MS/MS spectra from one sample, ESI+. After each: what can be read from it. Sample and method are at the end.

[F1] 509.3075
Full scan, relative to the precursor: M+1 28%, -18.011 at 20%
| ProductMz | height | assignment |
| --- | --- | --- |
| 509.309 | 100 | C26H46NaO8+ precursor |
| 491.295 | 2 |  |
| 447.311 | 1 | C25H44NaO5+ (loss of CH2O3) |
| 389.030 | 3 |  |
| 347.255 | 23 | C20H36NaO3+ (loss of C6H10O5) |
| 300.984 | 2 |  |
| 300.943 | 3 |  |
| 185.042 | 10 | C6H10NaO5+ |
| 182.936 | 1 |  |
| 105.070 | 1 | C8H9+ |
| 93.070 | 2 | C7H9+ |
| 81.070 | 2 | C6H9+ |
| 64.978 | 3 |  |
| 58.961 | 1 |  |
Which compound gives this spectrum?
Ion C26H46NaO8+, likely [M+Na]+ of C26H46O8; structure open. A better scan would help confirm this. (p = 0.91). Observed at 6.4 min. CE 40.

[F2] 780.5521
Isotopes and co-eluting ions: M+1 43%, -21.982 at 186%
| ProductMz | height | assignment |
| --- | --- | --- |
| 780.555 | 58 | C42H80NNaO8P+ precursor |
| 721.477 | 56 |  |
| 597.487 | 57 |  |
| 575.502 | 12 | C35H68NaO4+ |
| 300.949 | 18 |  |
| 184.074 | 33 |  |
| 146.982 | 100 | C2H5NaO4P+ |
| 125.000 | 12 |  |
| 95.086 | 19 | C7H11+ |
| 86.097 | 63 | C5H12N+ |
| 81.070 | 22 | C6H9+ |
| 71.074 | 12 |  |
| 67.055 | 19 | C5H7+ |
| 57.071 | 12 | C4H9+ |
Identity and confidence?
Ion C42H80NNaO8P+, likely [M+Na]+ of C42H80NO8P; structure open. Likely class: Glycerophospholipids. (p = 0.88). Observed at 6.4 min. CE 40.

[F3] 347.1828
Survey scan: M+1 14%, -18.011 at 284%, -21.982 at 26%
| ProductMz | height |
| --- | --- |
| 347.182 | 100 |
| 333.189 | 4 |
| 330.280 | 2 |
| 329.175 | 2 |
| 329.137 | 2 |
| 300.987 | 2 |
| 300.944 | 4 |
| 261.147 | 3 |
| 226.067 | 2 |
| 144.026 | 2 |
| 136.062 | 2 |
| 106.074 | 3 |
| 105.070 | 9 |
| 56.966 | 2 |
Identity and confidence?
Ion formula probably C18H28NaO5+. Another ion of the same compound would help confirm this. Observed at 6.4 min. CE 40.

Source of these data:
Species: Triticum aestivum
Instrument: Thermo Q Exactive HF-X Orbitrap
Extract: 80% methanol
Method: positive polarity, C18
Strain: Zhengmai 7698
Material: grain
Sample metadata: chromatography: Reversed phase; Thermo Hypersil GOLD C18 (100 x 2.1mm, 1.9um); cultivar: ZM7698
Data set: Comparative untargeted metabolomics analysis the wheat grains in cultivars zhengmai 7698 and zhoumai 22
